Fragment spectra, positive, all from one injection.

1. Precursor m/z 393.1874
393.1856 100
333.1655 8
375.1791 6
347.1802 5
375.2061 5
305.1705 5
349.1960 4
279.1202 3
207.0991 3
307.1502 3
Ion formula probably C19H30NaO7+. Eluted at 6.7 min.
Fragment ions: 207.0991 C10H16NaO3+; 279.1202 C13H20NaO5+; 305.1705 C16H26NaO4+ loss of C3H4O3; 307.1502 C15H24NaO5+ loss of C4H6O2; 333.1655 C17H26NaO5+ loss of C2H4O2; 393.1856 C19H30NaO7+ precursor

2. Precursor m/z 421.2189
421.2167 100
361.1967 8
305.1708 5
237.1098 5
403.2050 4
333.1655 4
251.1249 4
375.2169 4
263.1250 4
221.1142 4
Ion formula probably C21H34NaO7+. Eluted at 7.4 min.
Fragment ions: 221.1142 C11H18NaO3+; 237.1098 C11H18NaO4+; 251.1249 C12H20NaO4+; 263.1250 C13H20NaO4+; 305.1708 C16H26NaO4+; 333.1655 C17H26NaO5+ loss of C4H8O2; 361.1967 C19H30NaO5+ loss of C2H4O2; 421.2167 C21H34NaO7+ precursor

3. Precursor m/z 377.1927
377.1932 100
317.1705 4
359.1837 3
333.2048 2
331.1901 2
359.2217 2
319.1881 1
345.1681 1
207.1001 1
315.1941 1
Ion formula probably C19H30NaO6+. A better scan would help confirm this. Eluted at 6.9 min.

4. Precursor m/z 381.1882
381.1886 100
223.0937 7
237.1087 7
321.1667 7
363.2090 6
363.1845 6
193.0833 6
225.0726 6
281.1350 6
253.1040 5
Ion formula probably C18H30NaO7+. Eluted at 6.9 min.
Fragment ions: 193.0833 C9H14NaO3+; 223.0937 C10H16NaO4+; 225.0726 C9H14NaO5+; 237.1087 C11H18NaO4+; 253.1040 C11H18NaO5+; 281.1350 C13H22NaO5+; 321.1667 C16H26NaO5+ loss of C2H4O2; 381.1886 C18H30NaO7+ precursor

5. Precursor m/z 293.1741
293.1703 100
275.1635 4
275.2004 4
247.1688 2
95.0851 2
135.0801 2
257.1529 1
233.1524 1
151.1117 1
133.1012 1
Neutral losses: H2O to 275.1635, 2 H2O to 257.1529, CH2O2 to 247.1688, C2H4O2 to 233.1524. Low-mass fragments fit 151.1117 C10H15O+, 135.0801 C9H11O+, 133.1012 C10H13+, 95.0851 C7H11+. No formula scored well. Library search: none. Eluted at 7.2 min.

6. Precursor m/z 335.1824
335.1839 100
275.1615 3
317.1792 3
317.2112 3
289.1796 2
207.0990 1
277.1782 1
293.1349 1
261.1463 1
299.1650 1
Ion formula probably C17H28NaO5+. A better scan would help confirm this. Eluted at 7.3 min.
Fragment ions: 207.0990 C10H16NaO3+; 261.1463 C14H22NaO3+ loss of C3H6O2; 275.1615 C15H24NaO3+ loss of C2H4O2; 277.1782 C17H25O3+ loss of H3NaO2; 293.1349 C14H22NaO5+ loss of C3H6; 335.1839 C17H28NaO5+ precursor

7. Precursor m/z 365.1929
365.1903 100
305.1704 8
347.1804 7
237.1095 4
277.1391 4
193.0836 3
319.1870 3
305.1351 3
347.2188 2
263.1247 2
Ion formula probably C18H30NaO6+. Eluted at 6.8 min.
Fragment ions: 193.0836 C9H14NaO3+; 237.1095 C11H18NaO4+; 263.1247 C13H20NaO4+; 305.1351 C15H22NaO5+ loss of C3H8O; 319.1870 C17H28NaO4+ loss of CH2O2; 365.1903 C18H30NaO6+ precursor

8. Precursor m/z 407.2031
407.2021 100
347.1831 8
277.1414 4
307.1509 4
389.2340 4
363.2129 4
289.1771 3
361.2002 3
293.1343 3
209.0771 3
Ion formula probably C20H32NaO7+. Eluted at 7.0 min.
Fragment ions: 209.0771 C9H14NaO4+; 289.1771 C16H26NaO3+; 293.1343 C14H22NaO5+; 307.1509 C15H24NaO5+; 363.2129 C19H32NaO5+ loss of CO2; 407.2021 C20H32NaO7+ precursor

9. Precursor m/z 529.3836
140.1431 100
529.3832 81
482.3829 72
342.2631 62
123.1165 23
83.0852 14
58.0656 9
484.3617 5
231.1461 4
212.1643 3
Ion formula probably C28H53N2O7+. Eluted at 7.5 min.
Fragment ions: 58.0656 C3H8N+; 83.0852 C6H11+; 123.1165 C9H15+; 140.1431 C9H18N+; 342.2631 C19H36NO4+; 484.3617 C27H50NO6+ loss of CH3NO; 529.3832 C28H53N2O7+ precursor

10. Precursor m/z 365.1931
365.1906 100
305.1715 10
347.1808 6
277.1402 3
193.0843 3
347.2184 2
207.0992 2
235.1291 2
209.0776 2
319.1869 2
Ion formula probably C18H30NaO6+. Eluted at 6.8 min.
Fragment ions: 207.0992 C10H16NaO3+; 209.0776 C9H14NaO4+; 235.1291 C12H20NaO3+; 277.1402 C14H22NaO4+ loss of C4H8O2; 305.1715 C16H26NaO4+ loss of C2H4O2; 319.1869 C17H28NaO4+ loss of CH2O2; 365.1906 C18H30NaO6+ precursor

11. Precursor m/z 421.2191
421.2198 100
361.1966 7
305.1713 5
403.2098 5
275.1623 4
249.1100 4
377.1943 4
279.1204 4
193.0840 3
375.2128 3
Ion C21H34NaO7+, likely [M+Na]+ of C21H34O7; structure open. Eluted at 6.8 min.
Fragment ions: 249.1100 C12H18NaO4+; 279.1204 C13H20NaO5+; 305.1713 C16H26NaO4+; 361.1966 C19H30NaO5+ loss of C2H4O2; 375.2128 C20H32NaO5+ loss of CH2O2; 421.2198 C21H34NaO7+ precursor

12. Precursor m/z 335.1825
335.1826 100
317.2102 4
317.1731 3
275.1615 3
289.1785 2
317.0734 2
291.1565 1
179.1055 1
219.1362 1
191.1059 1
Ion formula probably C17H28NaO5+. A better scan would help confirm this. Eluted at 7.1 min.

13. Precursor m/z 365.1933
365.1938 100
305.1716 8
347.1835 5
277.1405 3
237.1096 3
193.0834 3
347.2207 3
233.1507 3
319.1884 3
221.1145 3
Ion formula probably C18H30NaO6+. Eluted at 7.2 min.
Fragment ions: 193.0834 C9H14NaO3+; 221.1145 C11H18NaO3+; 233.1507 C13H22NaO2+; 237.1096 C11H18NaO4+; 277.1405 C14H22NaO4+ loss of C4H8O2; 305.1716 C16H26NaO4+ loss of C2H4O2; 365.1938 C18H30NaO6+ precursor

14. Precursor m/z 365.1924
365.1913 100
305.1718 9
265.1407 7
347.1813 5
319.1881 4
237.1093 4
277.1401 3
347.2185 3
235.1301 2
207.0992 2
Ion C18H30NaO6+, likely [M+Na]+ of C18H30O6; structure open. A better scan would help confirm this. Eluted at 7.2 min.
Fragment ions: 207.0992 C10H16NaO3+; 235.1301 C12H20NaO3+; 237.1093 C11H18NaO4+; 265.1407 C13H22NaO4+; 277.1401 C14H22NaO4+ loss of C4H8O2; 305.1718 C16H26NaO4+ loss of C2H4O2; 347.1813 C18H28NaO5+ loss of H2O; 365.1913 C18H30NaO6+ precursor

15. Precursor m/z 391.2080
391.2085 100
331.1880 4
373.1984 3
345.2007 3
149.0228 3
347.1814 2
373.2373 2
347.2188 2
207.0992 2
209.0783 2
Ion C20H32NaO6+, likely [M+Na]+ of C20H32O6; structure open. Eluted at 7.1 min.
Fragment ions: 149.0228 C8H5O3+; 207.0992 C10H16NaO3+; 209.0783 C9H14NaO4+; 331.1880 C18H28NaO4+ loss of C2H4O2; 347.1814 C18H28NaO5+ loss of C2H4O; 347.2188 C19H32NaO4+ loss of CO2; 373.1984 C20H30NaO5+ loss of H2O; 391.2085 C20H32NaO6+ precursor

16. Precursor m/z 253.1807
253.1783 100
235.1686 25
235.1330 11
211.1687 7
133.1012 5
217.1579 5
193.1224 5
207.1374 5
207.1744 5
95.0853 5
Ion formula probably C15H25O3+. Eluted at 7.2 min.
Fragment ions: 95.0853 C7H11+; 133.1012 C10H13+; 193.1224 C12H17O2+ loss of C3H8O; 207.1374 C13H19O2+ loss of C2H6O; 207.1744 C14H23O+ loss of CH2O2; 211.1687 C13H23O2+ loss of C2H2O; 217.1579 C15H21O+ loss of 2 H2O; 235.1686 C15H23O2+ loss of H2O; 253.1783 C15H25O3+ precursor

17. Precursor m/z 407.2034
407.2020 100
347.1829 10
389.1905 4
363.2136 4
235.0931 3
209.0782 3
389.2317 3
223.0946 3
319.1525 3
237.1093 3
Ion formula probably C20H32NaO7+. Eluted at 6.9 min.
Fragment ions: 209.0782 C9H14NaO4+; 235.0931 C11H16NaO4+; 237.1093 C11H18NaO4+; 319.1525 C18H23O5+ loss of C2H9NaO2; 347.1829 C18H28NaO5+ loss of C2H4O2; 363.2136 C19H32NaO5+ loss of CO2; 407.2020 C20H32NaO7+ precursor

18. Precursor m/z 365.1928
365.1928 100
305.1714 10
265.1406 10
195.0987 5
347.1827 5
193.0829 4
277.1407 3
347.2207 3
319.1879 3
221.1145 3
Ion C18H30NaO6+, likely [M+Na]+ of C18H30O6; structure open. Eluted at 7.0 min.
Fragment ions: 193.0829 C9H14NaO3+; 195.0987 C9H16NaO3+; 221.1145 C11H18NaO3+; 265.1406 C13H22NaO4+; 277.1407 C14H22NaO4+ loss of C4H8O2; 305.1714 C16H26NaO4+ loss of C2H4O2; 319.1879 C17H28NaO4+ loss of CH2O2; 347.1827 C18H28NaO5+ loss of H2O; 365.1928 C18H30NaO6+ precursor

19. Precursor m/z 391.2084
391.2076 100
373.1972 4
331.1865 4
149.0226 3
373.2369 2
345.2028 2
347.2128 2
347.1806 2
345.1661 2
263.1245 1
Ion C20H32NaO6+, likely [M+Na]+ of C20H32O6; structure open. Eluted at 7.1 min.
Possible structures for C20H32O6 [M+Na]+ (probability): Platenolide A, CCC1CC(C)C(=O)C=CC=CCC(C)OC(=O)CC(O)C(OC)C1O (0.31); Picronolide, CCC1OC(=O)C(C)C(=O)C(C)C(O)C(C)CC(C)C(=O)C=CC1(C)O (0.06); CC(CCCC1(C)OCC2(CC(=O)O)CCC1O2)C(=O)C=CC(C)(C)O (0.05); none of these (0.58)
Fragment ions: 149.0226 C8H5O3+; 263.1245 C13H20NaO4+; 331.1865 C18H28NaO4+ loss of C2H4O2; 345.1661 C18H26NaO5+ loss of C2H6O; 345.2028 C19H30NaO4+ loss of CH2O2; 373.1972 C20H30NaO5+ loss of H2O; 391.2076 C20H32NaO6+ precursor

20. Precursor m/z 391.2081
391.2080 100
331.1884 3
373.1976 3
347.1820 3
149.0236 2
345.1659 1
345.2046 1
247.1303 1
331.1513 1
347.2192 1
Ion C20H32NaO6+, likely [M+Na]+ of C20H32O6; structure open. Eluted at 6.9 min.
Possible structures for C20H32O6 [M+Na]+ (probability): Platenolide A, CCC1CC(C)C(=O)C=CC=CCC(C)OC(=O)CC(O)C(OC)C1O (0.19); Picronolide, CCC1OC(=O)C(C)C(=O)C(C)C(O)C(C)CC(C)C(=O)C=CC1(C)O (0.06); 18-hydroxythromboxane A2, CCC(O)CCC(O)C=CC1OC2CC(O2)C1CC=CCCCC(=O)O (0.05); none of these (0.70)
Fragment ions: 149.0236 C8H5O3+; 247.1303 C13H20NaO3+; 331.1513 C17H24NaO5+ loss of C3H8O; 345.1659 C18H26NaO5+ loss of C2H6O; 347.1820 C18H28NaO5+ loss of C2H4O; 347.2192 C19H32NaO4+ loss of CO2; 373.1976 C20H30NaO5+ loss of H2O; 391.2080 C20H32NaO6+ precursor

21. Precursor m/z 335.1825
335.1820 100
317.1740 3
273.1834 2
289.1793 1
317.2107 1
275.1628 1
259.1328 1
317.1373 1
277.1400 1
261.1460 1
Ion formula probably C17H28NaO5+. A better scan would help confirm this. Eluted at 6.8 min.

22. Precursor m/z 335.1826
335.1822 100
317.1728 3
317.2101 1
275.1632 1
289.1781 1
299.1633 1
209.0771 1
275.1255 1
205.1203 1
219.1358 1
Neutral losses: H2O to 317.1728, CH2O2 to 289.1781. No formula scored well. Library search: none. Eluted at 6.8 min.

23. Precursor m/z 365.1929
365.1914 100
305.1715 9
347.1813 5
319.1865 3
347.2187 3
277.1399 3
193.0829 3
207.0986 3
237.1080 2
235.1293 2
Ion C18H30NaO6+, likely [M+Na]+ of C18H30O6; structure open. Eluted at 7.0 min.
Fragment ions: 193.0829 C9H14NaO3+; 207.0986 C10H16NaO3+; 235.1293 C12H20NaO3+; 277.1399 C14H22NaO4+ loss of C4H8O2; 305.1715 C16H26NaO4+ loss of C2H4O2; 319.1865 C17H28NaO4+ loss of CH2O2; 347.1813 C18H28NaO5+ loss of H2O; 365.1914 C18H30NaO6+ precursor

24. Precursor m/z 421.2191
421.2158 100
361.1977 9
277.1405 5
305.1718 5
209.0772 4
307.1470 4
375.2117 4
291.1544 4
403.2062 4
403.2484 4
Neutral losses: C2H4O2 to 361.1977. Candidate ion formulas, none certain: C21H34NaO7+, score 0.33. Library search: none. Eluted at 7.4 min.

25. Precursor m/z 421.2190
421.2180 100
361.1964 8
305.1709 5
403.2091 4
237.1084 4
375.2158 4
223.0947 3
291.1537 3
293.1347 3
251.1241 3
Ion formula probably C21H34NaO7+. Eluted at 7.1 min.
Fragment ions: 237.1084 C11H18NaO4+; 251.1241 C12H20NaO4+; 293.1347 C14H22NaO5+; 305.1709 C16H26NaO4+; 403.2091 C21H32NaO6+ loss of H2O; 421.2180 C21H34NaO7+ precursor

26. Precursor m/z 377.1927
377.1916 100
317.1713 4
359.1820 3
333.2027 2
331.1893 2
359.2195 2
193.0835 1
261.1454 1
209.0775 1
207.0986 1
Ion formula probably C19H30NaO6+. Eluted at 6.9 min.
Fragment ions: 193.0835 C9H14NaO3+; 207.0986 C10H16NaO3+; 209.0775 C9H14NaO4+; 261.1454 C14H22NaO3+; 317.1713 C17H26NaO4+ loss of C2H4O2; 333.2027 C18H30NaO4+ loss of CO2; 359.1820 C19H28NaO5+ loss of H2O; 377.1916 C19H30NaO6+ precursor

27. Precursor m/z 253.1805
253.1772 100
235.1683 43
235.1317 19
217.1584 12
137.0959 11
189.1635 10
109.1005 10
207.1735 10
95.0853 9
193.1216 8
Neutral losses: 2 H2O to 217.1584, CH2O2 + H2O to 189.1635. Low-mass fragments fit 137.0959 C9H13O+, 109.1005 C8H13+, 95.0853 C7H11+. No formula scored well. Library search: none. Eluted at 7.4 min.

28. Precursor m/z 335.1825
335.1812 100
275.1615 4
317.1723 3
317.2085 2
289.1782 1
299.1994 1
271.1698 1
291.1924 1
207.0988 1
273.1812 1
Ion formula probably C17H28NaO5+. A better scan would help confirm this. Eluted at 7.0 min.
Fragment ions: 207.0988 C10H16NaO3+; 273.1812 C16H26NaO2+ loss of CH2O3; 275.1615 C15H24NaO3+ loss of C2H4O2; 291.1924 C16H28NaO3+ loss of CO2; 317.1723 C17H26NaO4+ loss of H2O; 335.1812 C17H28NaO5+ precursor

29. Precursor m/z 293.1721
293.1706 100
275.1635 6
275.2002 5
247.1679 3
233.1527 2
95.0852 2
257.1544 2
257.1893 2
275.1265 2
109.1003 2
Low-mass fragments fit 95.0852 C7H11+. No formula scored well. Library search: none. Eluted at 7.4 min.

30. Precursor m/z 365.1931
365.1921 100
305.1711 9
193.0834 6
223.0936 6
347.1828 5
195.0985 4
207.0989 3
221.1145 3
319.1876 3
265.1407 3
Ion formula probably C18H30NaO6+. Eluted at 7.4 min.
Fragment ions: 193.0834 C9H14NaO3+; 195.0985 C9H16NaO3+; 207.0989 C10H16NaO3+; 221.1145 C11H18NaO3+; 223.0936 C10H16NaO4+; 265.1407 C13H22NaO4+; 305.1711 C16H26NaO4+ loss of C2H4O2; 319.1876 C17H28NaO4+ loss of CH2O2; 347.1828 C18H28NaO5+ loss of H2O; 365.1921 C18H30NaO6+ precursor

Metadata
Source given for the study: environmental samples
Mass spectrometer: LTQ Orbitrap Elite
Material: sea spray aerosol on filter
Dataset: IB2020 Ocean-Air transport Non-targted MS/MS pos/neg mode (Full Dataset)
